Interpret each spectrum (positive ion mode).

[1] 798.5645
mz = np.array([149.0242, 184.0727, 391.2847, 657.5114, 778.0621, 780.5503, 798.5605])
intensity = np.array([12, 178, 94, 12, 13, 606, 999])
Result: Composition C44H81NO9P+; not identified further. Retention time: 299 s.

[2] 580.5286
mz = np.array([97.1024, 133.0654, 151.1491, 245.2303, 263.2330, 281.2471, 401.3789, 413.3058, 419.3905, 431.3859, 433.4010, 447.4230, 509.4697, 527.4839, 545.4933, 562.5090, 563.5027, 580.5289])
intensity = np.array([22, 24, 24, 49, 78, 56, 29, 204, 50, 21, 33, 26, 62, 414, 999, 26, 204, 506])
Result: Ion C36H70NO4+, likely [M+NH4]+ of C36H66O4; structure open. Class: Fatty Acyls. (p = 0.76). Retention time: 300 s.
Peak assignments: 580.5289 C36H70NO4+ (precursor); 563.5027 C36H67O4+ (NH3 lost); 545.4933 C36H65O3+ (H2O + NH3 lost); 527.4839 C36H63O2+ (2 H2O + NH3 lost); 509.4697 C36H61O+ (H9NO3 lost); 419.3905 C28H51O2+; 281.2471 C18H33O2+

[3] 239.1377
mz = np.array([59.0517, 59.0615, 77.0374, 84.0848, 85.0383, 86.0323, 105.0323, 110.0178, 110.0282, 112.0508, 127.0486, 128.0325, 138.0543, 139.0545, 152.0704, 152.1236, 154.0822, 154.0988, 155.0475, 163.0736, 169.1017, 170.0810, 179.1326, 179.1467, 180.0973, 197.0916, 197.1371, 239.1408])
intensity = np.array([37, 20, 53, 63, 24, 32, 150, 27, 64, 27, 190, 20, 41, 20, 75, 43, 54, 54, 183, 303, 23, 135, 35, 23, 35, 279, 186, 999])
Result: Mass differences fit C3H6 to 197.0916. Formula: undetermined. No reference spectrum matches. Retention time: 302 s.

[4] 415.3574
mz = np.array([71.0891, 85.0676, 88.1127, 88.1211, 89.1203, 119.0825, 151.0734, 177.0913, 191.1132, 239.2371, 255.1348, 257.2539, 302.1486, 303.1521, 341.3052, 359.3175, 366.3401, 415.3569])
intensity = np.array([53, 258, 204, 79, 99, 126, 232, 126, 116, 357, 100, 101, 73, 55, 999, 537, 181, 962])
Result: Best ion formula, uncertain: C28H47O2+. This scan alone may not settle the call. Retention time: 303 s.

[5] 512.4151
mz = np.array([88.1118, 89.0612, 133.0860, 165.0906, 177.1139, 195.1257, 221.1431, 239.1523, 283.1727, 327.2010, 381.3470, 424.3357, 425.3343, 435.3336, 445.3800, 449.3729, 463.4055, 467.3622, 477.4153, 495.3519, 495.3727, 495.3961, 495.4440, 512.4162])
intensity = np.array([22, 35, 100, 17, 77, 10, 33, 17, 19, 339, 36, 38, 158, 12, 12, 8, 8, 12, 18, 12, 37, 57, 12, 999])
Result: Best ion formula, uncertain: C26H58NO8+. This scan alone may not settle the call. (p = 0.71). Retention time: 306 s.
Candidates for C26H54O8 [M+NH4]+, with the chance of each: Dodecylheptaglycol, CCCCCCCCCCCCOCCOCCOCCOCCOCCOCCOCCO 0.25; something else 0.75
Peak assignments: 512.4162 C26H58NO8+ (precursor); 327.2010 C14H31O8+; 165.0906 C10H13O2+; 133.0860 C6H13O3+

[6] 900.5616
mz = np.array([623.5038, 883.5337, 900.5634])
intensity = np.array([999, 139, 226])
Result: Ion C47H83NO13P+, likely [M+NH4]+ of C47H79O13P; structure open. Class: Glycerophospholipids. (p = 0.90). Retention time: 307 s.
Peak assignments: 900.5634 C47H83NO13P+ (precursor); 883.5337 C47H80O13P+ (NH3 lost)

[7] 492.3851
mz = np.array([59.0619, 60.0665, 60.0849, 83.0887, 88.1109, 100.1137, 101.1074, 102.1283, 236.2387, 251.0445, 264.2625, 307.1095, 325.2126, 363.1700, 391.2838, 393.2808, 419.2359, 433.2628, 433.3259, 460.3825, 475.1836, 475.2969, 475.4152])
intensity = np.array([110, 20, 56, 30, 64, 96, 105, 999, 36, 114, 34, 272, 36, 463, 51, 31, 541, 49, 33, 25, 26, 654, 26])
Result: By mass alone: 102.1283 C6H16N+, 101.1074 C5H13N2+. Formula: undetermined. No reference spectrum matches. Retention time: 308 s.

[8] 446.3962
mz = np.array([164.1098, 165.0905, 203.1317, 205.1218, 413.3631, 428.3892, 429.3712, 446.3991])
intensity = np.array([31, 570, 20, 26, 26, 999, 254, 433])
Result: Mass differences fit NH3 to 429.3712. Formula candidates: C27H53NNaO2+ (score 0.13, explains 84%). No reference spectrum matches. Retention time: 318 s.

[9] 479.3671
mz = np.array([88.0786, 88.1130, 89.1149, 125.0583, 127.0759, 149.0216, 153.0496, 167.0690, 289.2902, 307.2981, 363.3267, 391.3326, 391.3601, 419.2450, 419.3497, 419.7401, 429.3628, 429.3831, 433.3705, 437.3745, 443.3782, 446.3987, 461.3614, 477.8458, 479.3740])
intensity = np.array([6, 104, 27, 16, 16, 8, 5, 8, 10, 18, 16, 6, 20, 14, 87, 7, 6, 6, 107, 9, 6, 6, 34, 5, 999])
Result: Best ion formula, uncertain: C27H52NaO5+. Another ion of the same compound would help confirm this. Retention time: 321 s.

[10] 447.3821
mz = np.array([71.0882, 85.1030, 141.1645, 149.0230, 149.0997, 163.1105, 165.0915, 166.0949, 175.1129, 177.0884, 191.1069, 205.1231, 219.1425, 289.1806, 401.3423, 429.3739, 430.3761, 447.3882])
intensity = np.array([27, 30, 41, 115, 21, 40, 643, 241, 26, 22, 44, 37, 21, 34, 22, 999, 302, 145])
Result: Tentatively Tocopherylquinone, CC1=C(C)C(=O)C(CCC(C)(O)CCCC(C)CCCC(C)CCCC(C)C)=C(C)C1=O or a related isomer (C29H50O3, [M+H]+). Class: Prenol lipids. (p = 0.56). Retention time: 328 s.
Candidates for C29H50O3 [M+H]+, with the chance of each: Tocopherylquinone, CC1=C(C)C(=O)C(CCC(C)(O)CCCC(C)CCCC(C)CCCC(C)C)=C(C)C1=O 0.56; Cc1c(O)c(C)c2c(c1CO)OC(C)(CCCC(C)CCCC(C)CCCC(C)C)CC2 0.08; Cc1c(C)c2c(c(C)c1O)CCC(C)(CCCC(C)CCCC(C)CCCC(C)(C)O)O2 0.07; 13-hydroxy-alpha-tocopherol, Cc1c(C)c2c(c(C)c1O)CCC(C)(CCCC(C)CCCC(C)CCCC(C)CO)O2 0.03; something else 0.26
Peak assignments: 447.3882 C29H51O3+ (precursor); 429.3739 C29H49O2+ (H2O lost); 191.1069 C12H15O2+; 165.0915 C10H13O2+; 141.1645 C10H21+

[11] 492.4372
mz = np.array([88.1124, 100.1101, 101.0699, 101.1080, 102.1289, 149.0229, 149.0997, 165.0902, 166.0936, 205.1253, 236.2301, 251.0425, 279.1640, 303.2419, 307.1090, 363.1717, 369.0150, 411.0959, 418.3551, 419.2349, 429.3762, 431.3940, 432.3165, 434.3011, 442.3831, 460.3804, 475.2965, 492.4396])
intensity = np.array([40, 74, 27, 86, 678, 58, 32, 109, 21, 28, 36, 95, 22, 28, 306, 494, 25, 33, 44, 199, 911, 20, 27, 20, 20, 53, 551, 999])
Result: By mass alone: 102.1289 C6H16N+, 101.1080 C5H13N2+. Formula: undetermined. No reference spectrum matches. Retention time: 328 s.

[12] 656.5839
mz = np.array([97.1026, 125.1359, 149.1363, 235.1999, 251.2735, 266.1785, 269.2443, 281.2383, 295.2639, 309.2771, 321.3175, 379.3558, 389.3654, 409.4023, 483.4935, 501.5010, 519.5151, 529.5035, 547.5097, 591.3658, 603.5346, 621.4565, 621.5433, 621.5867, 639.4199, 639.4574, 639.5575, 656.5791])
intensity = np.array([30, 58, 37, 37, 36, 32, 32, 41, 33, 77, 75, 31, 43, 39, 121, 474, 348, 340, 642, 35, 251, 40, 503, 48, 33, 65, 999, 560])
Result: A weak lead: FA 39:2;O4, C39H74O6, [M+NH4]+. (p = 0.54). Retention time: 341 s.
Peak assignments: 656.5791 C39H78NO6+ (precursor); 639.5575 C39H75O6+ (NH3 lost); 621.5433 C39H73O5+ (H2O + NH3 lost); 603.5346 C39H71O4+ (2 H2O + NH3 lost); 547.5097 C36H67O3+; 519.5151 C35H67O2+; 389.3654 C23H49O4+; 321.3175 C22H41O+

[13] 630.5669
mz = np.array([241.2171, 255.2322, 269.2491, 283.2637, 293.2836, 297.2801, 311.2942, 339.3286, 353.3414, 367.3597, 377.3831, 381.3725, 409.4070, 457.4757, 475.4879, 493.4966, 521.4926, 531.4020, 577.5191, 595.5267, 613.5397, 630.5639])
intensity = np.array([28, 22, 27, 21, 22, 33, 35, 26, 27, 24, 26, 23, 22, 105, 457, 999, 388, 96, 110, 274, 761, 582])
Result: Mass differences fit NH3 to 613.5397. Formula candidates: C37H76NO6+ (score 0.88, explains 67%). Top candidate: [M+NH4]+ of C37H72O6. Assuming C37H76NO6+: peaks explained: 613.5397 C37H73O6+, 577.5191 C37H69O4+, 521.4926 C34H65O3+, 493.4966 C33H65O2+. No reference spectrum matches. Retention time: 345 s.

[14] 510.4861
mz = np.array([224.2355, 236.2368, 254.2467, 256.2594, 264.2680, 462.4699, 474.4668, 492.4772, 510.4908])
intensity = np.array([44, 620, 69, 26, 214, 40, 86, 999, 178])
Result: A weak lead: Cer 32:1;O2, C32H63NO3, [M+H]+. (p = 0.65). Retention time: 371 s.
Peak assignments: 510.4908 C32H64NO3+ (precursor); 492.4772 C32H62NO2+ (H2O lost); 474.4668 C32H60NO+ (2 H2O lost); 264.2680 C18H34N+; 254.2467 C16H32NO+; 236.2368 C16H30N+

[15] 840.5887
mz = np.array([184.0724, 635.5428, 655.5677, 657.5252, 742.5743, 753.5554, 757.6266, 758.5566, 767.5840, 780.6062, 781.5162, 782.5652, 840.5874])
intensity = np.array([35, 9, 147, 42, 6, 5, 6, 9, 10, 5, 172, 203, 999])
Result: Likely the lipid PC O-40:7 (C48H84NO7P, [M+Na]+). (p = 0.79). Retention time: 406 s.
Peak assignments: 840.5874 C48H84NNaO7P+ (precursor); 782.5652 C48H79O6P+•; 781.5162 C45H75NaO7P+ (C3H9N lost); 635.5428 C43H71O3+; 184.0724 C9H12O4+•

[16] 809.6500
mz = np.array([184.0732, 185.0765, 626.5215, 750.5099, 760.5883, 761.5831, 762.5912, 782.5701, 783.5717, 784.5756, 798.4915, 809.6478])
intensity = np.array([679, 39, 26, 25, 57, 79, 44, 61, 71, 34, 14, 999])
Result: Ion C47H90N2O6P+, likely [M+H]+ of C47H89N2O6P; structure open. (p = 0.79). Retention time: 413 s.
Peak assignments: 809.6478 C47H90N2O6P+ (precursor); 184.0732 C5H15NO4P+

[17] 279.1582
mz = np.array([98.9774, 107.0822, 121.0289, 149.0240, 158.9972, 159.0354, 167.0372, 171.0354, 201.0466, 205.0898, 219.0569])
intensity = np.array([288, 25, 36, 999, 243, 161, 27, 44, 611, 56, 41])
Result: Probably not a sample metabolite as such: calcium adduct ion, CaC10H27N2O4+. (p = 0.73). Retention time: 430 s.

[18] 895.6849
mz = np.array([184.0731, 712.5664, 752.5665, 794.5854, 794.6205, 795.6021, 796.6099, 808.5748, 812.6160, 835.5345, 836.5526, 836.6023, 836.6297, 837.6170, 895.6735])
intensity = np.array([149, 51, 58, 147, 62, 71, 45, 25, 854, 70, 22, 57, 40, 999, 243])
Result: Best ion formula, uncertain: C49H97N2NaO8P+. Another ion of the same compound would help confirm this. (p = 0.73). Retention time: 439 s.

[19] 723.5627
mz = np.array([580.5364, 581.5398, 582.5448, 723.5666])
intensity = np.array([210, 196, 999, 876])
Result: Mass differences fit C2H8NO4P to 582.5448. Formula candidates: C38H80N2O8P+ (score 0.09, explains 100%). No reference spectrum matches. Retention time: 440 s.

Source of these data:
Sample origin: Homo sapiens
Sample: method: positive mode; material: postmortem serum; clinical group: Sudden Infant Death Syndrome
Study: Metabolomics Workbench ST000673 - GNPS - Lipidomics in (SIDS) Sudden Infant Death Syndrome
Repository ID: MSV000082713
